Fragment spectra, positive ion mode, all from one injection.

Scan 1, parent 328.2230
peak_mz=69.0707 abundance=2 / peak_mz=70.0659 abundance=100 ion=C4H8N+ / peak_mz=72.0815 abundance=11 ion=C4H10N+ / peak_mz=86.0970 abundance=33 ion=C5H12N+ / peak_mz=98.0605 abundance=2 / peak_mz=116.0709 abundance=13 ion=C5H10NO2+ / peak_mz=118.0862 abundance=1 / peak_mz=120.0810 abundance=3 / peak_mz=129.1022 abundance=2 / peak_mz=169.1335 abundance=2 / peak_mz=183.1489 abundance=5 ion=C10H19N2O+ (C6H11NO3 lost) / peak_mz=185.1649 abundance=4 ion=C10H21N2O+ (C6H9NO3 lost) / peak_mz=211.1439 abundance=6 ion=C11H19N2O2+ (C5H11NO2 lost) / peak_mz=213.1596 abundance=3 / peak_mz=215.1388 abundance=75 ion=C10H19N2O3+ (C6H11NO lost) / peak_mz=229.1548 abundance=3 / peak_mz=292.1171 abundance=1 / peak_mz=310.1286 abundance=2 / peak_mz=328.2230 abundance=28 ion=C16H30N3O4+ precursor
ID: [M+H]+ of C16H29N3O4; a weak lead is CCC(C)C(NC(=O)C1CCCN1C(=O)C(N)C(C)C)C(=O)O or something close to it. RT 1.1 min.
Ranked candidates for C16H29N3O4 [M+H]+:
- Ile-Pro-Val, CCC(C)C(N)C(=O)N1CCCC1C(=O)NC(C(=O)O)C(C)C: 0.28
- Leu-Pro-Val, CC(C)CC(N)C(=O)N1CCCC1C(=O)NC(C(=O)O)C(C)C: 0.10
- CCC(C)C(NC(=O)C1CCCN1C(=O)C(N)C(C)C)C(=O)O: 0.03
- other: 0.59

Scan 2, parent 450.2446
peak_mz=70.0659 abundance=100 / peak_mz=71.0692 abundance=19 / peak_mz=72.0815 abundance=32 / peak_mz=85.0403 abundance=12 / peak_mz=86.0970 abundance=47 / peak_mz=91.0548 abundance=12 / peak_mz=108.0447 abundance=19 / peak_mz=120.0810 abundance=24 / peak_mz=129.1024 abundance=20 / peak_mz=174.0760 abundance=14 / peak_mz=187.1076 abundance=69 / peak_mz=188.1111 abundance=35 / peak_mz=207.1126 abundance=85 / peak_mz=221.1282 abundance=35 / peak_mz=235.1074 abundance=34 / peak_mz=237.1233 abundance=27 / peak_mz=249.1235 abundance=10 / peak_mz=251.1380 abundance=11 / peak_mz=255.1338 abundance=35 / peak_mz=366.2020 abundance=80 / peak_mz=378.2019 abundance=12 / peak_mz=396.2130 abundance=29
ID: Neutral losses: 3 H2O to 396.2130. Small ions: 129.1024 C6H13N2O+, 120.0810 C8H10N+, 108.0447 C6H6NO+, 91.0548 C7H7+, 86.0970 C5H12N+, 85.0403 C3H5N2O+. No formula scored well. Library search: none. RT 1.1 min.

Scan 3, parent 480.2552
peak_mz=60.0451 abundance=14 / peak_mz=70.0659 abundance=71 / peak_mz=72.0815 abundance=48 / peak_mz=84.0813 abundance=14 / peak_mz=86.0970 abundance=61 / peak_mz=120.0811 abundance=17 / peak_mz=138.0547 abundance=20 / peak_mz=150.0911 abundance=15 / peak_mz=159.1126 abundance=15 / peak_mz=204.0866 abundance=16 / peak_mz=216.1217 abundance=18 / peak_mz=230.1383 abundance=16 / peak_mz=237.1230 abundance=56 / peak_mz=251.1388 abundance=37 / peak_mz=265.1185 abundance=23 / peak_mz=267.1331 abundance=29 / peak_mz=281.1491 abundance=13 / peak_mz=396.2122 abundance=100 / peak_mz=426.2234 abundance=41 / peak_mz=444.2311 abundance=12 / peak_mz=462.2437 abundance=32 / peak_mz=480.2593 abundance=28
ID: Neutral losses: 3 H2O to 426.2234. Small ions: 159.1126 C7H15N2O2+, 150.0911 C9H12NO+, 138.0547 C7H8NO2+, 120.0811 C8H10N+, 86.0970 C5H12N+, 84.0813 C5H10N+. No formula scored well. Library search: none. RT 1.1 min.

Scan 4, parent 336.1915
peak_mz=69.0705 abundance=6 ion=C5H9+ / peak_mz=70.0658 abundance=3 / peak_mz=84.0816 abundance=1 / peak_mz=86.0970 abundance=100 ion=C5H12N+ / peak_mz=91.9700 abundance=1 / peak_mz=120.0809 abundance=98 ion=C8H10N+ / peak_mz=223.1074 abundance=22 ion=C11H15N2O3+ (C6H11NO lost) / peak_mz=233.1646 abundance=28 ion=C14H21N2O+ (C3H5NO3 lost) / peak_mz=261.1596 abundance=21 ion=C15H21N2O2+ (C2H5NO2 lost) / peak_mz=336.1917 abundance=6 ion=C17H26N3O4+ precursor
ID: [M+H]+ of C17H25N3O4; a weak lead is Leu-Phe-Gly, CC(C)CC(N)C(=O)NC(Cc1ccccc1)C(=O)NCC(=O)O or something close to it. Class: Polypeptides. RT 1.1 min.
Ranked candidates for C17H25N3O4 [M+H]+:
- Leu-Phe-Gly, CC(C)CC(N)C(=O)NC(Cc1ccccc1)C(=O)NCC(=O)O: 0.38
- Ile-Phe-Gly, CCC(C)C(N)C(=O)NC(Cc1ccccc1)C(=O)NCC(=O)O: 0.07
- other: 0.55

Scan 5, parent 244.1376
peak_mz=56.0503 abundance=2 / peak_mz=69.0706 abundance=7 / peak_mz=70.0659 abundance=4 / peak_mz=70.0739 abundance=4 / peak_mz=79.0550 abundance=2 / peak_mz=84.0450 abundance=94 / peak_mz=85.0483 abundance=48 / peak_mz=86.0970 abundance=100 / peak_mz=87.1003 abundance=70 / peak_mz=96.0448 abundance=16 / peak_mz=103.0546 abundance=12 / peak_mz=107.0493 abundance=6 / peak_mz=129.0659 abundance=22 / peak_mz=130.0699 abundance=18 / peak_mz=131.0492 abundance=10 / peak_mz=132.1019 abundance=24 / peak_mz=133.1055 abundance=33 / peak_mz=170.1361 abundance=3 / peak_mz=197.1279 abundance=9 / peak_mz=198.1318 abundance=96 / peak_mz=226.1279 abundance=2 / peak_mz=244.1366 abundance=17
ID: C11H19N2O4+; most likely C11H18N2O4 as [M+H]+. No structure assigned. The selected precursor is its M+1 isotope peak. RT 1.1 min.

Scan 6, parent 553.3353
peak_mz=70.0659 abundance=100 ion=C4H8N+ / peak_mz=72.0815 abundance=13 ion=C4H10N+ / peak_mz=84.0449 abundance=3 / peak_mz=86.0971 abundance=29 ion=C5H12N+ / peak_mz=98.0606 abundance=3 / peak_mz=110.0719 abundance=5 ion=C5H8N3+ / peak_mz=120.0812 abundance=2 / peak_mz=126.0553 abundance=3 / peak_mz=129.1029 abundance=3 / peak_mz=130.0501 abundance=10 ion=C5H8NO3+ / peak_mz=143.1177 abundance=2 / peak_mz=147.0764 abundance=30 ion=C5H11N2O3+ / peak_mz=169.1337 abundance=15 ion=C9H17N2O+ / peak_mz=173.0922 abundance=10 ion=C7H13N2O3+ / peak_mz=183.1493 abundance=4 / peak_mz=197.1287 abundance=21 ion=C10H17N2O2+ / peak_mz=211.1441 abundance=3 / peak_mz=227.1033 abundance=6 / peak_mz=244.1287 abundance=72 ion=C10H18N3O4+ / peak_mz=270.1441 abundance=16 ion=C10H18N6O3+• / peak_mz=357.2147 abundance=2 / peak_mz=553.3351 abundance=47 ion=C26H45N6O7+ precursor
ID: [M+H]+ of C26H44N6O7; a weak lead is CC(C)CC(N)C(=O)N1CCCC1C(=O)NC(C(=O)N1CCCC1C(=O)NC(CCC(N)=O)C(=O)O)C(C)C or something close to it. RT 1.1 min.
Ranked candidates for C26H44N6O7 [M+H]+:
- CC(C)CC(N)C(=O)N1CCCC1C(=O)NC(C(=O)N1CCCC1C(=O)NC(CCC(N)=O)C(=O)O)C(C)C: 0.52
- other: 0.48

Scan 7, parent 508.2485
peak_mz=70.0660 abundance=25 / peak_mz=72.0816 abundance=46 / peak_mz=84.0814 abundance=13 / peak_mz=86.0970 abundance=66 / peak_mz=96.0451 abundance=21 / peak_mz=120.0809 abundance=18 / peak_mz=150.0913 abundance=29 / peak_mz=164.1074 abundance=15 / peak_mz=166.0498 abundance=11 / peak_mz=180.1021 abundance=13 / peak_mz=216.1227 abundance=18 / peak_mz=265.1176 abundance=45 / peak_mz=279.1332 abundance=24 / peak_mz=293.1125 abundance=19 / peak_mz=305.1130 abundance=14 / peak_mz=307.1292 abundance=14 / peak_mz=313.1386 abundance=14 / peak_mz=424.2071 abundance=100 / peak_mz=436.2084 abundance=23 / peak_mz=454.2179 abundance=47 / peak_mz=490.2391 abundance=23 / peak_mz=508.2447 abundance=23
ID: Neutral losses: H2O to 490.2391, 3 H2O to 454.2179. Small ions: 164.1074 C10H14NO+, 150.0913 C9H12NO+, 120.0809 C8H10N+, 96.0451 C5H6NO+, 86.0970 C5H12N+, 84.0814 C5H10N+. No formula scored well. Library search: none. RT 1.1 min.

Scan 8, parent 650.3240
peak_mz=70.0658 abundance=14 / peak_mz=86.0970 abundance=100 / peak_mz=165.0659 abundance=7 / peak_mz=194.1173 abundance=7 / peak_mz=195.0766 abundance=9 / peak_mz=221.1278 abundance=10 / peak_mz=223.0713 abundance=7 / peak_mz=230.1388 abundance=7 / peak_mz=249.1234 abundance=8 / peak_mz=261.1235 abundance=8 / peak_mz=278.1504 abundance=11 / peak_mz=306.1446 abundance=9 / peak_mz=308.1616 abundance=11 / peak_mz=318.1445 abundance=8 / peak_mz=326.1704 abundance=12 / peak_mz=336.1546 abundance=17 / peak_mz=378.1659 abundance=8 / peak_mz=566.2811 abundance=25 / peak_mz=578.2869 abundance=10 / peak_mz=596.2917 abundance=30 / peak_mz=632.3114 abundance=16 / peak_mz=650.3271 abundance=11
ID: Neutral losses: 3 H2O to 596.2917. Small ions: 86.0970 C5H12N+. No formula scored well. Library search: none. RT 1.1 min.

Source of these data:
Species: Solanum tuberosum
MS platform: Orbitrap
Study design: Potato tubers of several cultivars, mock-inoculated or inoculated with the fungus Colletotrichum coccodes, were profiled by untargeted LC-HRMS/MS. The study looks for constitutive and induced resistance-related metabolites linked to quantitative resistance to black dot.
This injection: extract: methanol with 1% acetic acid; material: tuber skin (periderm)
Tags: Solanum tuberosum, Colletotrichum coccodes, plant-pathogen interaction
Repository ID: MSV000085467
